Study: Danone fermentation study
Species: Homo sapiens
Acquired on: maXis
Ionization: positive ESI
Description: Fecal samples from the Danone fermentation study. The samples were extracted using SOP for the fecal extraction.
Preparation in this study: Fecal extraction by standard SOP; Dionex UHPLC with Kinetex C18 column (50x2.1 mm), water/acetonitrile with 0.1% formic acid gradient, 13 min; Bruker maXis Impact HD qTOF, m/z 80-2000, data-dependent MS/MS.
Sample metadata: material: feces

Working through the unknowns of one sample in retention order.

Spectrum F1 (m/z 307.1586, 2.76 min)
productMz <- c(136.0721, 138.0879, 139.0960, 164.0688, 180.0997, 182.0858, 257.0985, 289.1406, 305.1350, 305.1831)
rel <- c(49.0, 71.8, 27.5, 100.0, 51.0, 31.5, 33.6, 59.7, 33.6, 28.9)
Formula: undetermined. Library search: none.

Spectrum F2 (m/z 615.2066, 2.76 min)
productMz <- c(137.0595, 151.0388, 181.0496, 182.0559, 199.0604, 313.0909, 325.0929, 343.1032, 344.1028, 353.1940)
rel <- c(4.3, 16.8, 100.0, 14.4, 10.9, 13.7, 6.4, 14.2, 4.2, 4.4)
Peaks explained: 343.1032 C15H19O9+, 181.0496 C9H9O4+, 151.0388 C8H7O3+. Ion formula probably C31H35O13+. Likely class: Tannins.

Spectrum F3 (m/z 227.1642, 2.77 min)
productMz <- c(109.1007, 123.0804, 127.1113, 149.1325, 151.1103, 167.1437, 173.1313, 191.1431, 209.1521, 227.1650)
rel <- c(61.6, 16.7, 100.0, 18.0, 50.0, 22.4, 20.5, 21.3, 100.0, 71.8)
Neutral losses: 2 H2O to 191.1431, C2H4O2 to 167.1437. Peaks explained: 191.1431 C13H19O+, 167.1437 C11H19O+, 149.1325 C11H17+, 127.1113 C8H15O+, 123.0804 C8H11O+, 109.1007 C8H13+. Likely formula C13H22O3 ([M+H]+, ion C13H23O3+).
Ranked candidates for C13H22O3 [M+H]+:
  19% 6,6-dimethyl-2,5,10-undecanetrione, CC(=O)CCCC(C)(C)C(=O)CCC(C)=O
  81% none of these

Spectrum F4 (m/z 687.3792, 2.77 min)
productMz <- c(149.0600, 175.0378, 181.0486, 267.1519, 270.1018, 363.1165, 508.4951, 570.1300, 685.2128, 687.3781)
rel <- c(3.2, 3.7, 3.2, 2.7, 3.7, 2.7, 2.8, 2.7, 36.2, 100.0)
Ion formula probably C29H60NaO16+. Another ion of the same compound would help confirm this.

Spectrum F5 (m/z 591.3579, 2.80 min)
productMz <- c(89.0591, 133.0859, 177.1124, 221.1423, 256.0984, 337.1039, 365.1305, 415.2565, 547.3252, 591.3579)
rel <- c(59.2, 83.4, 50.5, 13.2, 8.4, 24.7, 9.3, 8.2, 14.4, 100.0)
Assigned ions: 177.1124 C8H17O4+, 133.0859 C6H13O3+, 89.0591 C4H9O2+. [M+H]+ of C26H54O14, probably HO-PEG13-OH, OCCOCCOCCOCCOCCOCCOCCOCCOCCOCCOCCOCCOCCO. Likely class: Organooxygen compounds.
Ranked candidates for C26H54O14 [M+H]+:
  83% HO-PEG13-OH, OCCOCCOCCOCCOCCOCCOCCOCCOCCOCCOCCOCCOCCO
  17% none of these

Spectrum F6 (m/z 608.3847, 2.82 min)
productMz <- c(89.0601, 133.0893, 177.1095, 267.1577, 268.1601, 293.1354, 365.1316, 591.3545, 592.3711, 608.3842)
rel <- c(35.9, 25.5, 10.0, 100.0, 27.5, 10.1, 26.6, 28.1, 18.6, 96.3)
The ion is C26H58NO14+. Likely class: Organooxygen compounds. This scan alone may not settle the call.

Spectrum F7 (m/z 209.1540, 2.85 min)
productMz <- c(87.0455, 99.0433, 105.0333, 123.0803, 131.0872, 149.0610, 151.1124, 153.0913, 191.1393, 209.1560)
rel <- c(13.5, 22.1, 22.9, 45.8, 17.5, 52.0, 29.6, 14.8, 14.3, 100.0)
Neutral losses: C4H8 to 153.0913. Low-mass fragments fit 151.1124 C10H15O+. Formula: undetermined. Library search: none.

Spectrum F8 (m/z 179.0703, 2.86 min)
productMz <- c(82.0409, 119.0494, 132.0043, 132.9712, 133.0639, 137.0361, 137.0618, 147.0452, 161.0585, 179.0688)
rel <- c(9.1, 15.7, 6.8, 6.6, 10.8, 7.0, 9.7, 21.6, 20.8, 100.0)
Neutral losses: CH4O to 147.0452, CH2O2 to 133.0639, C2H4O2 to 119.0494. Formula: undetermined. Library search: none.

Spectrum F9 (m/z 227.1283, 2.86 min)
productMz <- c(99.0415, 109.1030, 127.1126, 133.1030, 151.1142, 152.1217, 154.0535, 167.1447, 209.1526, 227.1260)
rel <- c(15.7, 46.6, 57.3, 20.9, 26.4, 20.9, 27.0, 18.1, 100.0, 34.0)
The ion is C12H19O4+. This scan alone may not settle the call. Some main peaks are unassigned, so the spectrum may be mixed.

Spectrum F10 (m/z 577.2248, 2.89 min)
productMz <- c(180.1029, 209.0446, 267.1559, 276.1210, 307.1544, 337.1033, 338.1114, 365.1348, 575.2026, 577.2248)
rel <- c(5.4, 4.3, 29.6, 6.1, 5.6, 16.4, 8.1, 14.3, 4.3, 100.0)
Ion formula probably C27H38NaO12+. This scan alone may not settle the call.

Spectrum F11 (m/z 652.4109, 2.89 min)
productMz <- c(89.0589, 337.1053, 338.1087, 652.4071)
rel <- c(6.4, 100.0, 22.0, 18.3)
Ion formula probably C28H62NO15+.

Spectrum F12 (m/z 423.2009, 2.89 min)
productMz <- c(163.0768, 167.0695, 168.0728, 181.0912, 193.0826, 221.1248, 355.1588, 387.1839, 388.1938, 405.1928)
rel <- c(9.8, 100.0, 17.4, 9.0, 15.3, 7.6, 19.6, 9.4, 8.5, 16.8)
Peaks explained: 405.1928 C22H29O7+, 167.0695 C9H11O3+. Likely formula C22H30O8 ([M+H]+, ion C22H31O8+).
Ranked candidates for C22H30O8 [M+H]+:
  33% 5,5'-Dimethoxysecoisolariciresinol, COc1cc(CC(CO)C(CO)Cc2cc(OC)c(O)c(OC)c2)cc(OC)c1O
  3% COc1cc(O)c(C(O)C(C)C(CO)Cc2cc(O)c(OC)c(OC)c2)cc1OC (in silico)
  64% none of these

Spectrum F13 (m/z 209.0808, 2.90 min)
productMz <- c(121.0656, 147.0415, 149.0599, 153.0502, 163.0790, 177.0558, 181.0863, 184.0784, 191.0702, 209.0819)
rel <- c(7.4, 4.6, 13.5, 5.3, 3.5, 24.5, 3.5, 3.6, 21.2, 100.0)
Neutral losses: H2O to 191.0702, CO to 181.0863, CH4O to 177.0558, C2H4O2 to 149.0599. The ion is C11H13O4+. This scan alone may not settle the call.

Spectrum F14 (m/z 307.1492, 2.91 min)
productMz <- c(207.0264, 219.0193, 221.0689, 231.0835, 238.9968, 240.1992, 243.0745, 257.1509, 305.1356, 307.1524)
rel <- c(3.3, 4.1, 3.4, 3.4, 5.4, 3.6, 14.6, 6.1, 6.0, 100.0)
Formula: undetermined. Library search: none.

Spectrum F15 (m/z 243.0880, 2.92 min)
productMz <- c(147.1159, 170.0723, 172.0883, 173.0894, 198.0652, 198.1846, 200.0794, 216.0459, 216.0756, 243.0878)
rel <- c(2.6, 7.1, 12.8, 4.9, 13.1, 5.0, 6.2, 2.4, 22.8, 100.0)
Peaks explained: 216.0756 C11H10N3O2+, 198.0652 C11H8N3O+. Tentatively lumichrome, Cc1cc2nc3[nH]c(=O)[nH]c(=O)c3nc2cc1C (C12H10N4O2, [M+H]+).

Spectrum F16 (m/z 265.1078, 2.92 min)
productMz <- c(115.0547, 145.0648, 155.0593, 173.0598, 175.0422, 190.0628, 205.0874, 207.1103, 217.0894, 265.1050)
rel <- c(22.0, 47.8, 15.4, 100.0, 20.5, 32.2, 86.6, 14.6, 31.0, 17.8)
Neutral losses: C2H4O2 to 205.0874. The ion is C14H17O5+. This scan alone may not settle the call.

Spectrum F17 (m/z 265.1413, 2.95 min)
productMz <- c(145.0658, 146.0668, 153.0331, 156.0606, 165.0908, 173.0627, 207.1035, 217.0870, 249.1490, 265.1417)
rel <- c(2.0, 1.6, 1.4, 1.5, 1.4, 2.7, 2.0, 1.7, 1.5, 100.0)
Ion formula probably C13H22NaO4+. This scan alone may not settle the call.

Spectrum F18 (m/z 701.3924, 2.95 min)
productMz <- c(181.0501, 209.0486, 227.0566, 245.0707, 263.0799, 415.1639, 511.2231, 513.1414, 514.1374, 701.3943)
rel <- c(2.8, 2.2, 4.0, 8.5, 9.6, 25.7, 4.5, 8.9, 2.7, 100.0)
Ion formula probably C30H62NaO16+. Another ion of the same compound would help confirm this.

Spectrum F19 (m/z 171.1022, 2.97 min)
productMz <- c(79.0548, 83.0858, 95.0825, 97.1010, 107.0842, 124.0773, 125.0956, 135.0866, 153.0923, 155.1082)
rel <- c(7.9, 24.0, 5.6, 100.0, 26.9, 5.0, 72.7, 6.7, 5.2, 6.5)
Neutral losses: CH2O2 to 125.0956, C2H2O3 to 97.1010. The ion is C9H15O3+. This scan alone may not settle the call.
Ranked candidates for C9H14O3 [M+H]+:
  5% 3-butyl-3-methyloxolane-2,5-dione, CCCCC1(C)CC(=O)OC1=O
  4% 3,3,4,4-tetramethyloxane-2,6-dione, CC1(C)CC(=O)OC(=O)C1(C)C
  3% 3-methyl-3-propyloxane-2,6-dione, CCCC1(C)CCC(=O)OC1=O
  88% none of these

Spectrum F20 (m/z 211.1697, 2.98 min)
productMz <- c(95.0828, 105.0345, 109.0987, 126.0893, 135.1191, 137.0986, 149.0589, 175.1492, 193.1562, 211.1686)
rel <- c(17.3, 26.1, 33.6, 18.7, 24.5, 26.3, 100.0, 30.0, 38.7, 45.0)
Neutral losses: 2 H2O to 175.1492. Ion formula probably C13H23O2+. Possibly formed in the source.

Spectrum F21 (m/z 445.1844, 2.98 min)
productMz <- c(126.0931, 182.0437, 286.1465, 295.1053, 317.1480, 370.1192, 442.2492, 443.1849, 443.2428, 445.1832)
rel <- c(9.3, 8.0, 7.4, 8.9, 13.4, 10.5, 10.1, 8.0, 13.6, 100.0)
Ion formula probably C22H30NaO8+. This scan alone may not settle the call.

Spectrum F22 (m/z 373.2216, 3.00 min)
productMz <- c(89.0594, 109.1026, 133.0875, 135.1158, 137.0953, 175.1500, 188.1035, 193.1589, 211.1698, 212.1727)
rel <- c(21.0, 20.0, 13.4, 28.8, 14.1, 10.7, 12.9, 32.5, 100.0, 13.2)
Neutral losses: C6H10O5 to 211.1698, C6H12O6 to 193.1589. [M+H]+ of C19H32O7; a weak lead is CC1=C(CCC(C)OC2OC(CO)C(O)C(O)C2O)C(C)(C)CC(=O)C1 or something close to it. Likely class: Fatty Acyls. This scan alone may not settle the call.
Ranked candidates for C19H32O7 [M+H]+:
  52% CC1=C(CCC(C)OC2OC(CO)C(O)C(O)C2O)C(C)(C)CC(=O)C1
  48% none of these

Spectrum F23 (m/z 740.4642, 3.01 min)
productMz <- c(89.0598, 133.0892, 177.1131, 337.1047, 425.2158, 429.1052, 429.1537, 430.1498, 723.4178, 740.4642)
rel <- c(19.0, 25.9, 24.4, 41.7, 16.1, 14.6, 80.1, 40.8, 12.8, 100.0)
Ion formula probably C32H70NO17+. This scan alone may not settle the call.

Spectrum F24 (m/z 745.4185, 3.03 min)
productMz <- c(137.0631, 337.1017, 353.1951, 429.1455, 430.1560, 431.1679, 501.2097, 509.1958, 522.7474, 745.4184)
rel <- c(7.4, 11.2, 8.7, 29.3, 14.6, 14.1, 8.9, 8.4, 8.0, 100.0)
Ion formula probably C32H66NaO17+. Another ion of the same compound would help confirm this.

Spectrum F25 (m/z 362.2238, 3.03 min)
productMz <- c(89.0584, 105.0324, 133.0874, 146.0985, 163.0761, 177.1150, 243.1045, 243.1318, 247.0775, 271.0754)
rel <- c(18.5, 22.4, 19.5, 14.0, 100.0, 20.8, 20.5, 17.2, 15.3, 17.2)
Formula: undetermined. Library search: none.

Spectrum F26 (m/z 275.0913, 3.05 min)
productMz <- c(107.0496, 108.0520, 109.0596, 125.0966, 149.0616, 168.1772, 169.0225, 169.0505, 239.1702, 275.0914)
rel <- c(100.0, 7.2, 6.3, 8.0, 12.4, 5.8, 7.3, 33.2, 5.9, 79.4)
[M+H]+ of C15H14O5; a weak lead is phloretin, O=C(CCc1ccc(O)cc1)c1c(O)cc(O)cc1O or something close to it.
Ranked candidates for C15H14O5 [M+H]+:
  35% phloretin, O=C(CCc1ccc(O)cc1)c1c(O)cc(O)cc1O
  65% none of these

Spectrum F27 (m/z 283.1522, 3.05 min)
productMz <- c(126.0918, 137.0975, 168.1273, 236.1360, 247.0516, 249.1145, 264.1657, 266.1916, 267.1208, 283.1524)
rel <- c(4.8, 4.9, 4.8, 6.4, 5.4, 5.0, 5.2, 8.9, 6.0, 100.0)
Ion formula probably C13H24NaO5+. The call may need more than this one scan.

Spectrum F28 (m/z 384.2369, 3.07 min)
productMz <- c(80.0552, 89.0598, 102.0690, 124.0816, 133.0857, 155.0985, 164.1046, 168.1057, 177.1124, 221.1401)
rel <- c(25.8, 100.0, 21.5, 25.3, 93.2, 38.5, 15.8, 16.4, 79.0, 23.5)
Ion formula probably C20H34NO6+. This scan alone may not settle the call.

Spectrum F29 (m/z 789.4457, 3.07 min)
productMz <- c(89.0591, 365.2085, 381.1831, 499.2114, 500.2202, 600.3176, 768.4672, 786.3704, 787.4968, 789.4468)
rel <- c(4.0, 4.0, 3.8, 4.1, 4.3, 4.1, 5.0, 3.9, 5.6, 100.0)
Ion formula probably C34H70NaO18+. Another ion of the same compound would help confirm this.

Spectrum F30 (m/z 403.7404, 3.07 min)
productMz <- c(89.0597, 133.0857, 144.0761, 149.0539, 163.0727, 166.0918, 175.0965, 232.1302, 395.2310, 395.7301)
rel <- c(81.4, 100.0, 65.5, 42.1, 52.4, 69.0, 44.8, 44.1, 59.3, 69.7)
Low-mass fragments fit 144.0761 C5H10N3O2+, 89.0597 C4H9O2+. Formula: undetermined. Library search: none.

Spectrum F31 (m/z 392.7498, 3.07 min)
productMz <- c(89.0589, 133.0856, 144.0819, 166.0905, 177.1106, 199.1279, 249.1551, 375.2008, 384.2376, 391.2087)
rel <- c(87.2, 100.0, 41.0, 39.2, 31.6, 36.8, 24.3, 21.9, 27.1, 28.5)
Low-mass fragments fit 89.0589 C4H9O2+. Formula: undetermined. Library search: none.

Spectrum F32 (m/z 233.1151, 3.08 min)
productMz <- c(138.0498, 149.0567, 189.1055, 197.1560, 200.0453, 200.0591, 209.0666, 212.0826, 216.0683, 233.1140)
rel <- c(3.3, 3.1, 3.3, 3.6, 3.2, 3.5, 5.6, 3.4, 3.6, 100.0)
Ion formula probably C12H18NaO3+. This scan alone may not settle the call.

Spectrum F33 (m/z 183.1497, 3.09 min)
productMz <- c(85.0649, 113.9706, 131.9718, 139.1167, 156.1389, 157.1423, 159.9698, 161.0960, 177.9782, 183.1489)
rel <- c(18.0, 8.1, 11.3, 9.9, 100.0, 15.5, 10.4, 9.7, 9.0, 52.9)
Neutral losses: HCN to 156.1389. Likely formula C10H18N2O ([M+H]+, ion C10H19N2O+).

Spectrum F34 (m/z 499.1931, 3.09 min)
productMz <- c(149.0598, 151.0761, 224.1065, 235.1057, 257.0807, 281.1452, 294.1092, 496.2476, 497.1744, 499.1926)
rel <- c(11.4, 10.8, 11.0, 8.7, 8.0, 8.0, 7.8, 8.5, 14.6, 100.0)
Ion formula probably C25H32NaO9+. Another ion of the same compound would help confirm this.
